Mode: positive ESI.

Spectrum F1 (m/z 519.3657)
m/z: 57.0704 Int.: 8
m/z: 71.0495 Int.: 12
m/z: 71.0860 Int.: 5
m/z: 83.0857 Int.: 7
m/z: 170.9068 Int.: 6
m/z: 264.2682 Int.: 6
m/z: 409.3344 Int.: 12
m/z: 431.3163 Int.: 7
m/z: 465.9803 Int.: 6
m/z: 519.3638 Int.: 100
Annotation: Tentative composition C29H52NaO6+. RT = 9.7 min.
Annotated peaks: 57.0704 = C4H9+; 71.0495 = C4H7O+; 71.0860 = C5H11+; 83.0857 = C6H11+; 431.3163 = C27H43O4+ (loss of C2H9NaO2); 519.3638 = precursor

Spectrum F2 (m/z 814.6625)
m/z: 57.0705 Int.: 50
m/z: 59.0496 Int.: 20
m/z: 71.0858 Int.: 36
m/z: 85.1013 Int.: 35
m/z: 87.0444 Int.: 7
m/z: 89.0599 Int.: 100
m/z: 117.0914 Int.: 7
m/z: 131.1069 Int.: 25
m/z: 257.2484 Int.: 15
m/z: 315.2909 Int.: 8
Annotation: [M+NH4]+ of C43H88O12; a weak lead is CCCCCCCCCCCCCCCCCCOCCOCCOCCCCCOCCOCCOCCOCCOCCOCCOCCOCCO or something close to it. RT = 9.7 min.
Annotated peaks: 57.0705 = C4H9+; 59.0496 = C3H7O+; 71.0858 = C5H11+; 85.1013 = C6H13+; 87.0444 = C4H7O2+; 117.0914 = C6H13O2+; 131.1069 = C7H15O2+; 257.2484 = C16H33O2+; 315.2909 = C19H39O3+

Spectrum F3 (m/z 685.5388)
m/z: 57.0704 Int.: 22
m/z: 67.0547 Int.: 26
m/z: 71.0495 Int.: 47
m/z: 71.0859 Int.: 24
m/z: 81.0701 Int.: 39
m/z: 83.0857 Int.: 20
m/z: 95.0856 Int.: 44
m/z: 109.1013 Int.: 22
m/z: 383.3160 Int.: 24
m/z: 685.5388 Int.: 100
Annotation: Likely formula C41H74O6 ([M+Na]+, ion C41H74NaO6+). RT = 9.8 min.
Annotated peaks: 57.0704 = C4H9+; 67.0547 = C5H7+; 71.0495 = C4H7O+; 71.0859 = C5H11+; 81.0701 = C6H9+; 83.0857 = C6H11+; 95.0856 = C7H11+; 109.1013 = C8H13+; 383.3160 = C23H43O4+; 685.5388 = precursor

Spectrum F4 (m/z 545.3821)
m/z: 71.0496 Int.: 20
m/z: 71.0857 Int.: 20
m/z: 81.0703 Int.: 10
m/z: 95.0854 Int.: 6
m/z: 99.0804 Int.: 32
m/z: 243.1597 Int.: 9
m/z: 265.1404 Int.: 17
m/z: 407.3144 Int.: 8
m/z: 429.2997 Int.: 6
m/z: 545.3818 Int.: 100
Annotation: Tentative composition C31H54NaO6+. RT = 9.8 min.
Annotated peaks: 71.0496 = C4H7O+; 71.0857 = C5H11+; 81.0703 = C6H9+; 95.0854 = C7H11+; 99.0804 = C6H11O+; 243.1597 = C13H23O4+; 265.1404 = C13H22NaO4+; 429.2997 = C25H42NaO4+; 545.3818 = precursor

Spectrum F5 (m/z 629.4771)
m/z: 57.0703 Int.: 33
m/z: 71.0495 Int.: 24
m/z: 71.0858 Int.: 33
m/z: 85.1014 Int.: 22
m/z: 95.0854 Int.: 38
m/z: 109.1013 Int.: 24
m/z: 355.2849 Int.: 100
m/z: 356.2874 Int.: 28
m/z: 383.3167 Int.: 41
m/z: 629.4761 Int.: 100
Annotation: Ranked ion formulas (unconfirmed): C39H65O6+ (91% of fragment height). The first would be C39H64O6 as [M+H]+. Assuming C39H65O6+: assigned ions: 383.3167 C23H43O4+, 355.2849 C21H39O4+, 109.1013 C8H13+, 95.0854 C7H11+, 85.1014 C6H13+, 71.0858 C5H11+, 71.0495 C4H7O+, 57.0703 C4H9+. RT = 9.8 min

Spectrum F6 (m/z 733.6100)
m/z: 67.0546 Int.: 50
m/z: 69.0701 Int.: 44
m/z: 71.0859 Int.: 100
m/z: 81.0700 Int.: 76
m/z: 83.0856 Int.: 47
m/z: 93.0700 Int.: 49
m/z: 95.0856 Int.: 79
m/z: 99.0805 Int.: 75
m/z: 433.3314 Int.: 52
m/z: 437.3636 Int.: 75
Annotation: Ranked ion formulas (unconfirmed): C44H81N2O6+ (96% of fragment height). By mass alone: 99.0805 C6H11O+, 95.0856 C7H11+, 93.0700 C7H9+, 83.0856 C6H11+, 81.0700 C6H9+, 71.0859 C5H11+, 69.0701 C5H9+, 67.0546 C5H7+. RT = 9.8 min

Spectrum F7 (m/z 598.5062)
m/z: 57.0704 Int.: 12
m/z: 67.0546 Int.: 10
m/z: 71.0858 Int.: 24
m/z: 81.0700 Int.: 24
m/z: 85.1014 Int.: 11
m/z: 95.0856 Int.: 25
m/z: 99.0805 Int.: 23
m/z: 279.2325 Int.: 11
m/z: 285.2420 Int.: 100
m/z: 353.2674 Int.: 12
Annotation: Tentative composition C35H68NO6+. RT = 9.8 min.
Annotated peaks: 57.0704 = C4H9+; 67.0546 = C5H7+; 71.0858 = C5H11+; 81.0700 = C6H9+; 85.1014 = C6H13+; 95.0856 = C7H11+; 99.0805 = C6H11O+; 279.2325 = C18H31O2+; 285.2420 = C17H33O3+; 353.2674 = C21H37O4+

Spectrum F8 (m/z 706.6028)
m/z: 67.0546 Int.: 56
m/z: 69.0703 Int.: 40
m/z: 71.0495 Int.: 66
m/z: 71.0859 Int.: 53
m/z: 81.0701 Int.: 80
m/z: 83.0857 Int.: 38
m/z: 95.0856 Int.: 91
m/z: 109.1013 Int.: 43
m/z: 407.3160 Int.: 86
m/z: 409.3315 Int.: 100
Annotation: By mass alone: 109.1013 C8H13+, 95.0856 C7H11+, 83.0857 C6H11+, 81.0701 C6H9+, 71.0859 C5H11+, 71.0495 C4H7O+, 69.0703 C5H9+, 67.0546 C5H7+. RT = 9.8 min

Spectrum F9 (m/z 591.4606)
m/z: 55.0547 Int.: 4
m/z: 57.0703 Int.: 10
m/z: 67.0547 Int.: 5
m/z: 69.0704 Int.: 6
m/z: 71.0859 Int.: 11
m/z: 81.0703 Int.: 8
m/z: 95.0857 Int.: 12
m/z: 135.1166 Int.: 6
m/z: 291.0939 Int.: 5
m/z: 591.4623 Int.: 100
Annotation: Tentative composition C34H64NaO6+. RT = 9.8 min.
Annotated peaks: 55.0547 = C4H7+; 57.0703 = C4H9+; 67.0547 = C5H7+; 69.0704 = C5H9+; 71.0859 = C5H11+; 81.0703 = C6H9+; 95.0857 = C7H11+; 135.1166 = C10H15+; 591.4623 = precursor

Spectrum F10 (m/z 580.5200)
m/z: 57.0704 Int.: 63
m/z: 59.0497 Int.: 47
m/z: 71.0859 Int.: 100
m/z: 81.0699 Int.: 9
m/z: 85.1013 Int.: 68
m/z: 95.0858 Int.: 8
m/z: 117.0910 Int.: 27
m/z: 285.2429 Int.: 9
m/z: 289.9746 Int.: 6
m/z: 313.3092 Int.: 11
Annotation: By mass alone: 117.0910 C6H13O2+, 95.0858 C7H11+, 85.1013 C6H13+, 81.0699 C6H9+, 71.0859 C5H11+, 59.0497 C3H7O+, 57.0704 C4H9+. RT = 9.8 min

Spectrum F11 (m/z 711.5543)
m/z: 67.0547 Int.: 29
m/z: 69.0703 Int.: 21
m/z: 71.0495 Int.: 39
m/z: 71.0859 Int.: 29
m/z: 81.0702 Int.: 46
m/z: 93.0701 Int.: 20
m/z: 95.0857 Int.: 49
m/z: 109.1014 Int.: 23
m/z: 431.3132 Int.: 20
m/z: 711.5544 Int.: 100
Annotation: Likely formula C43H76O6 ([M+Na]+, ion C43H76NaO6+). A better scan would help confirm this. RT = 9.8 min.
Annotated peaks: 67.0547 = C5H7+; 69.0703 = C5H9+; 71.0495 = C4H7O+; 71.0859 = C5H11+; 81.0702 = C6H9+; 93.0701 = C7H9+; 95.0857 = C7H11+; 109.1014 = C8H13+; 431.3132 = C25H44NaO4+; 711.5544 = precursor

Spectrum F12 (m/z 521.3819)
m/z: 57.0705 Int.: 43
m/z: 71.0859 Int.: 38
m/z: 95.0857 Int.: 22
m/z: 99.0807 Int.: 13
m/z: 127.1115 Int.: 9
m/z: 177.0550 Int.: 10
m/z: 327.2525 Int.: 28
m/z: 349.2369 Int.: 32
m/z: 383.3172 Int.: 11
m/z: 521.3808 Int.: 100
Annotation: Tentative composition C29H54NaO6+. RT = 9.9 min.
Annotated peaks: 57.0705 = C4H9+; 71.0859 = C5H11+; 95.0857 = C7H11+; 99.0807 = C6H11O+; 127.1115 = C8H15O+; 177.0550 = C10H9O3+; 327.2525 = C19H35O4+; 383.3172 = C23H43O4+; 521.3808 = precursor

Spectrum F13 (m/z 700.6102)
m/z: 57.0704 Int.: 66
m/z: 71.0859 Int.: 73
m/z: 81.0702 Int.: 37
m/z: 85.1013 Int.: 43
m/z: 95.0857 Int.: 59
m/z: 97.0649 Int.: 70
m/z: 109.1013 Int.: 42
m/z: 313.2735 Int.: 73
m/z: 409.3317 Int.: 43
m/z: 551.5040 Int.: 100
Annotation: Tentative composition C41H82NO7+. RT = 9.9 min.
Annotated peaks: 57.0704 = C4H9+; 71.0859 = C5H11+; 81.0702 = C6H9+; 85.1013 = C6H13+; 95.0857 = C7H11+; 97.0649 = C6H9O+; 109.1013 = C8H13+; 313.2735 = C19H37O3+; 551.5040 = C35H67O4+

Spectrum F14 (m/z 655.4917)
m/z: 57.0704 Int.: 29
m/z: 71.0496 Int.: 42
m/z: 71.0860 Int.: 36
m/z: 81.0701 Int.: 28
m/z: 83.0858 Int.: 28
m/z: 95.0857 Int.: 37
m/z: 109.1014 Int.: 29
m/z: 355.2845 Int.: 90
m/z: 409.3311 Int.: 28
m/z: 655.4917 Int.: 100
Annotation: Ranked ion formulas (unconfirmed): C41H67O6+ (91% of fragment height). By mass alone: 109.1014 C8H13+, 95.0857 C7H11+, 83.0858 C6H11+, 81.0701 C6H9+, 71.0860 C5H11+, 71.0496 C4H7O+, 57.0704 C4H9+. RT = 9.9 min

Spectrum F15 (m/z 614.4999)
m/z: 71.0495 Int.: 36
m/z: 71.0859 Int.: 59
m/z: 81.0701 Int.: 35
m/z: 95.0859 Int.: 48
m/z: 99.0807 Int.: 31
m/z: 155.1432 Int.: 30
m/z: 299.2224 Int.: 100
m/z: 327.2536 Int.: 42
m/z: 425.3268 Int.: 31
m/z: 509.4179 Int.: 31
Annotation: Tentative composition C35H68NO7+. RT = 9.9 min.
Annotated peaks: 71.0495 = C4H7O+; 71.0859 = C5H11+; 81.0701 = C6H9+; 95.0859 = C7H11+; 99.0807 = C6H11O+; 155.1432 = C10H19O+; 299.2224 = C17H31O4+; 327.2536 = C19H35O4+; 425.3268 = C25H45O5+

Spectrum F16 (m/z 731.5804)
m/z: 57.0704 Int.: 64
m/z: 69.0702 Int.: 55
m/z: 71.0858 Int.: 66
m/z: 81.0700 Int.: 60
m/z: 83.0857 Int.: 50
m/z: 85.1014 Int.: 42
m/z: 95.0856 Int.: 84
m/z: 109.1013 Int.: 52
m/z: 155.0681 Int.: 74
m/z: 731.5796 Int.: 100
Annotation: Tentative composition C43H80NaO7+. RT = 9.9 min.
Annotated peaks: 57.0704 = C4H9+; 69.0702 = C5H9+; 71.0858 = C5H11+; 81.0700 = C6H9+; 83.0857 = C6H11+; 85.1014 = C6H13+; 95.0856 = C7H11+; 109.1013 = C8H13+; 155.0681 = C6H12NaO3+; 731.5796 = precursor

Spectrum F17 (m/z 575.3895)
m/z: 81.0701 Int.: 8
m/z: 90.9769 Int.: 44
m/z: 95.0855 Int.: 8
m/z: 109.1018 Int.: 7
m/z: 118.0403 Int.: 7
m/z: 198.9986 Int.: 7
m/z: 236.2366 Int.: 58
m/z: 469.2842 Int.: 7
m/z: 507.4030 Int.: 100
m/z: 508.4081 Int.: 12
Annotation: By mass alone: 109.1018 C8H13+, 95.0855 C7H11+, 81.0701 C6H9+. RT = 9.9 min

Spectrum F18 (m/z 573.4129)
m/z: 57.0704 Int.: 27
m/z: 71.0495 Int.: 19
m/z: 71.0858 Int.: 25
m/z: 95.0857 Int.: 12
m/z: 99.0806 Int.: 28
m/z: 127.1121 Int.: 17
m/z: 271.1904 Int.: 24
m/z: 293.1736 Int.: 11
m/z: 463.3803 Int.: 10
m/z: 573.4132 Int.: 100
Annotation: Tentative composition C33H58NaO6+. RT = 10.0 min.
Annotated peaks: 57.0704 = C4H9+; 71.0495 = C4H7O+; 71.0858 = C5H11+; 95.0857 = C7H11+; 99.0806 = C6H11O+; 127.1121 = C8H15O+; 271.1904 = C15H27O4+; 463.3803 = C29H51O4+; 573.4132 = precursor

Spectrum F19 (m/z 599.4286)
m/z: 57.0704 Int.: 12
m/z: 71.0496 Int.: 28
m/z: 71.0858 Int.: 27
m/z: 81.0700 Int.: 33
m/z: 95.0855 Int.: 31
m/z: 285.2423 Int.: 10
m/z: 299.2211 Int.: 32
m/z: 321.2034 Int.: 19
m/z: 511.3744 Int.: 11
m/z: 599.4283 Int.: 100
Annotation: Tentative composition C35H60NaO6+. RT = 10.0 min.
Annotated peaks: 57.0704 = C4H9+; 71.0496 = C4H7O+; 71.0858 = C5H11+; 81.0700 = C6H9+; 95.0855 = C7H11+; 285.2423 = C17H33O3+; 299.2211 = C17H31O4+; 321.2034 = C17H30NaO4+; 511.3744 = C31H52NaO4+ (loss of C4H8O2); 599.4283 = precursor

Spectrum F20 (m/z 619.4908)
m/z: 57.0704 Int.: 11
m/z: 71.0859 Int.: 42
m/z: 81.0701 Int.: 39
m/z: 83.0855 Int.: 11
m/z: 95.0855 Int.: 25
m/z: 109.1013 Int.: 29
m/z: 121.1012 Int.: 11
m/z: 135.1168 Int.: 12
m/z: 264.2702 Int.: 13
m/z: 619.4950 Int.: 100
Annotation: Tentative composition C36H68NaO6+. RT = 10.1 min.
Candidates for C36H68O6 [M+Na]+, with the chance of each: 0.14 CCCCCCCCCCCCCOCCOCCOCCCCC(O)CCCCCCCCCC1=CC(C)OC1=O; 0.86 not listed
Annotated peaks: 57.0704 = C4H9+; 71.0859 = C5H11+; 81.0701 = C6H9+; 83.0855 = C6H11+; 95.0855 = C7H11+; 109.1013 = C8H13+; 121.1012 = C9H13+; 135.1168 = C10H15+; 619.4950 = precursor

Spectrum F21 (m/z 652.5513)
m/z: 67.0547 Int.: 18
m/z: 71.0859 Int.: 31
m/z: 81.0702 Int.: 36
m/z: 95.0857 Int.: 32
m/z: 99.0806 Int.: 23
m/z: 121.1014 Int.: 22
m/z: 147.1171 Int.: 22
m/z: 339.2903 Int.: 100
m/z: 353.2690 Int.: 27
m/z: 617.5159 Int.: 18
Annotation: Tentative composition C39H74NO6+. RT = 10.1 min.
Annotated peaks: 67.0547 = C5H7+; 71.0859 = C5H11+; 81.0702 = C6H9+; 95.0857 = C7H11+; 99.0806 = C6H11O+; 121.1014 = C9H13+; 147.1171 = C11H15+; 339.2903 = C21H39O3+; 353.2690 = C21H37O4+; 617.5159 = C39H69O5+ (loss of H2O + NH3)

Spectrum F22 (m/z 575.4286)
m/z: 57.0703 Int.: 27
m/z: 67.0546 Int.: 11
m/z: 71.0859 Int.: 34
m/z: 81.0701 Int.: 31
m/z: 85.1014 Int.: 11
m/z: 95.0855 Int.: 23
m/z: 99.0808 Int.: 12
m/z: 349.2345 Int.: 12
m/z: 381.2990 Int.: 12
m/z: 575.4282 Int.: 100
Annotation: Tentative composition C33H60NaO6+. RT = 10.2 min.
Annotated peaks: 57.0703 = C4H9+; 67.0546 = C5H7+; 71.0859 = C5H11+; 81.0701 = C6H9+; 85.1014 = C6H13+; 95.0855 = C7H11+; 99.0808 = C6H11O+; 349.2345 = C19H34NaO4+; 575.4282 = precursor

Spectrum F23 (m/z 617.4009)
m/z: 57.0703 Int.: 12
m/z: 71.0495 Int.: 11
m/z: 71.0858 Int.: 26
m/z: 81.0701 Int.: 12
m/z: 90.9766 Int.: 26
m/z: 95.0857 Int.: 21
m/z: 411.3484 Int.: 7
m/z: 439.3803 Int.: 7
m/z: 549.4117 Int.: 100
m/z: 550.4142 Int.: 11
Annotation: By mass alone: 95.0857 C7H11+, 81.0701 C6H9+, 71.0858 C5H11+, 71.0495 C4H7O+, 57.0703 C4H9+. RT = 10.2 min

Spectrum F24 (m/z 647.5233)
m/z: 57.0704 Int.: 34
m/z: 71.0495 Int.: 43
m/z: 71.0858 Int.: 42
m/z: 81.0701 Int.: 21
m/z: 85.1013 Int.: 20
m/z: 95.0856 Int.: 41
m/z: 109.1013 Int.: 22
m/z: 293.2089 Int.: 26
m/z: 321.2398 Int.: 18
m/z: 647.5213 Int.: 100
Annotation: Tentative composition C38H72NaO6+. RT = 10.2 min.
Annotated peaks: 57.0704 = C4H9+; 71.0495 = C4H7O+; 71.0858 = C5H11+; 81.0701 = C6H9+; 85.1013 = C6H13+; 95.0856 = C7H11+; 109.1013 = C8H13+; 293.2089 = C16H30NaO3+; 321.2398 = C18H34NaO3+; 647.5213 = precursor

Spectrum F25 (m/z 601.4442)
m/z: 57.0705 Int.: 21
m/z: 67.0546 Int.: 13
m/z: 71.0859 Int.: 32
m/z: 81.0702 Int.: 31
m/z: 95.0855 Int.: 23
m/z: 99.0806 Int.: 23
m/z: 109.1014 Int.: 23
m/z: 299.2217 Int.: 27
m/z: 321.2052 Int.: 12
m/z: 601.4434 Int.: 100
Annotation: Tentative composition C35H62NaO6+. RT = 10.2 min.
Annotated peaks: 57.0705 = C4H9+; 67.0546 = C5H7+; 71.0859 = C5H11+; 81.0702 = C6H9+; 95.0855 = C7H11+; 99.0806 = C6H11O+; 109.1014 = C8H13+; 299.2217 = C17H31O4+; 601.4434 = precursor

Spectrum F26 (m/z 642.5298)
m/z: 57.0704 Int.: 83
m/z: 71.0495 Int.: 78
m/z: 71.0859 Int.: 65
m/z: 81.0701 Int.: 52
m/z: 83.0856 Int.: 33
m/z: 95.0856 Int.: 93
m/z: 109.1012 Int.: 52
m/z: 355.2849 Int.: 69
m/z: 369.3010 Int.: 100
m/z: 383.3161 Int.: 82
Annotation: Tentative composition C37H72NO7+. RT = 10.3 min.
Annotated peaks: 57.0704 = C4H9+; 71.0495 = C4H7O+; 71.0859 = C5H11+; 81.0701 = C6H9+; 83.0856 = C6H11+; 95.0856 = C7H11+; 109.1012 = C8H13+; 355.2849 = C21H39O4+; 369.3010 = C22H41O4+; 383.3161 = C23H43O4+

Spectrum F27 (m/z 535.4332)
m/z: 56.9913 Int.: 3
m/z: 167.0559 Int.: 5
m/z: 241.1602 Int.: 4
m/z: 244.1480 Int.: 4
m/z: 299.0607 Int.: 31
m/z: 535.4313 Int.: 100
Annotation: Reads as siloxane background ion. A better scan would help confirm this. RT = 10.3 min

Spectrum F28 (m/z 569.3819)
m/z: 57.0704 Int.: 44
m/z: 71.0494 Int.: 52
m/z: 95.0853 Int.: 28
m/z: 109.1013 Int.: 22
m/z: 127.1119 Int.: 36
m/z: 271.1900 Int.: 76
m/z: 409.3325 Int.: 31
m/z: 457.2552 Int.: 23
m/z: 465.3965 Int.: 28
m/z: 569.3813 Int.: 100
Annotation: [M+Na]+ of C33H54O6; probably Tris(2-ethylhexyl)trimellitate, CCCCC(CC)COC(=O)c1ccc(C(=O)OCC(CC)CCCC)c(C(=O)OCC(CC)CCCC)c1 or a near isomer. A better scan would help confirm this. RT = 10.3 min.
Candidates for C33H54O6 [M+Na]+, with the chance of each: 0.11 Tris(2-ethylhexyl)trimellitate, CCCCC(CC)COC(=O)c1ccc(C(=O)OCC(CC)CCCC)c(C(=O)OCC(CC)CCCC)c1; 0.10 trioctyl benzene-1,2,4-tricarboxylate, CCCCCCCCOC(=O)c1ccc(C(=O)OCCCCCCCC)c(C(=O)OCCCCCCCC)c1; 0.04 tris(6-methylheptyl) benzene-1,2,4-tricarboxylate, CC(C)CCCCCOC(=O)c1ccc(C(=O)OCCCCCC(C)C)c(C(=O)OCCCCCC(C)C)c1; 0.03 trioctan-2-yl benzene-1,2,4-tricarboxylate, CCCCCCC(C)OC(=O)c1ccc(C(=O)OC(C)CCCCCC)c(C(=O)OC(C)CCCCCC)c1; 0.03 tris(2-ethylhexyl) benzene-1,2,3-tricarboxylate, CCCCC(CC)COC(=O)c1cccc(C(=O)OCC(CC)CCCC)c1C(=O)OCC(CC)CCCC; 0.69 not listed
Annotated peaks: 57.0704 = C4H9+; 71.0494 = C4H7O+; 95.0853 = C7H11+; 109.1013 = C8H13+; 127.1119 = C8H15O+; 271.1900 = C15H27O4+; 409.3325 = C25H45O4+; 457.2552 = C25H38NaO6+; 569.3813 = precursor

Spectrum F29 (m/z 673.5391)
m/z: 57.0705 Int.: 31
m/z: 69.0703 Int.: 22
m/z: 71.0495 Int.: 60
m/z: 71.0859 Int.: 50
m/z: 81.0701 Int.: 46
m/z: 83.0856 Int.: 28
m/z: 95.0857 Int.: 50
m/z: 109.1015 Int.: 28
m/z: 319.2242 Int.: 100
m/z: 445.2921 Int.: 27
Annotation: Tentative composition C40H74NaO6+. RT = 10.3 min.
Annotated peaks: 57.0705 = C4H9+; 69.0703 = C5H9+; 71.0495 = C4H7O+; 71.0859 = C5H11+; 81.0701 = C6H9+; 83.0856 = C6H11+; 95.0857 = C7H11+; 109.1015 = C8H13+; 319.2242 = C18H32NaO3+; 445.2921 = C25H42NaO5+

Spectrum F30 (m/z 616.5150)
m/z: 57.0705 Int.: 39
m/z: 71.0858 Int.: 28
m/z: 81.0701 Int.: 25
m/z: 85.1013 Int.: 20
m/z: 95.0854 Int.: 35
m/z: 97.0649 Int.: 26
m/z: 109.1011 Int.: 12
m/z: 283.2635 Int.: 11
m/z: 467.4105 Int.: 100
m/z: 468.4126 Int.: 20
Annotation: Tentative composition C35H70NO7+. RT = 10.3 min.
Annotated peaks: 57.0705 = C4H9+; 71.0858 = C5H11+; 81.0701 = C6H9+; 85.1013 = C6H13+; 95.0854 = C7H11+; 97.0649 = C6H9O+; 109.1011 = C8H13+; 283.2635 = C18H35O2+; 467.4105 = C29H55O4+

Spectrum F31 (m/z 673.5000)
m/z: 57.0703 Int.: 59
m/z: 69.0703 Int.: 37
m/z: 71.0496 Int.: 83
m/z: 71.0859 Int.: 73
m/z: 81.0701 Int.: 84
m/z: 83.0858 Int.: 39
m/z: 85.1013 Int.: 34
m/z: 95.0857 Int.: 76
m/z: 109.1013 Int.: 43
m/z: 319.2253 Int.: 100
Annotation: Ranked ion formulas (unconfirmed): C39H70NaO7+ (100% of fragment height). By mass alone: 109.1013 C8H13+, 95.0857 C7H11+, 85.1013 C6H13+, 83.0858 C6H11+, 81.0701 C6H9+, 71.0859 C5H11+, 71.0496 C4H7O+, 69.0703 C5H9+, 57.0703 C4H9+. RT = 10.3 min

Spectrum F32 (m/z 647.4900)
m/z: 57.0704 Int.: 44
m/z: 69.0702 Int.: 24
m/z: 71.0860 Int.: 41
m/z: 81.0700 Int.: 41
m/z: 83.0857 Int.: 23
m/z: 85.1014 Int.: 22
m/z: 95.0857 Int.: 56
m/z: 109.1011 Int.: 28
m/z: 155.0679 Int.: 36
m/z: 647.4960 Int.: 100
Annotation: By mass alone: 109.1011 C8H13+, 95.0857 C7H11+, 85.1014 C6H13+, 83.0857 C6H11+, 81.0700 C6H9+, 71.0860 C5H11+, 69.0702 C5H9+, 57.0704 C4H9+. RT = 10.3 min

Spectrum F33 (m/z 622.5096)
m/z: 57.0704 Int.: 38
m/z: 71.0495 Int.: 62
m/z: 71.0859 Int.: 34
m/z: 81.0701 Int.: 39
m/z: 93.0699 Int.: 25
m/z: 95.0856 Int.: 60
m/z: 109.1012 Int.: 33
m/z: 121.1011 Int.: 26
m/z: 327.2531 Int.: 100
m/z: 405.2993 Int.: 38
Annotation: By mass alone: 121.1011 C9H13+, 109.1012 C8H13+, 95.0856 C7H11+, 93.0699 C7H9+, 81.0701 C6H9+, 71.0859 C5H11+, 71.0495 C4H7O+, 57.0704 C4H9+. RT = 10.3 min

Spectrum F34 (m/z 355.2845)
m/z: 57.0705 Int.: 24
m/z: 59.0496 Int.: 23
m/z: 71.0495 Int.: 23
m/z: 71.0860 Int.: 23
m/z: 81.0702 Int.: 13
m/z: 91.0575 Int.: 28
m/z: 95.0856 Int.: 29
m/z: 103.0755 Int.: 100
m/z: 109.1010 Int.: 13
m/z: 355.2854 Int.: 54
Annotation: Tentative composition C21H39O4+. RT = 10.3 min.
Annotated peaks: 57.0705 = C4H9+; 59.0496 = C3H7O+; 71.0495 = C4H7O+; 71.0860 = C5H11+; 81.0702 = C6H9+; 95.0856 = C7H11+; 103.0755 = C5H11O2+; 109.1010 = C8H13+; 355.2854 = precursor

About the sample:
Sample origin: Escherichia coli
Mass spectrometer: Q Exactive
Preparation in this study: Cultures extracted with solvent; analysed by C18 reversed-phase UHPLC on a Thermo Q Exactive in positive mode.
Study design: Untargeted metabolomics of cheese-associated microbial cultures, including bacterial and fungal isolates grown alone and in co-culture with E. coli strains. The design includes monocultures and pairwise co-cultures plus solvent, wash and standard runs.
Method: C18 RP-UHPLC positive, Q Exactive
Title: cheese cultures - Jan 2018
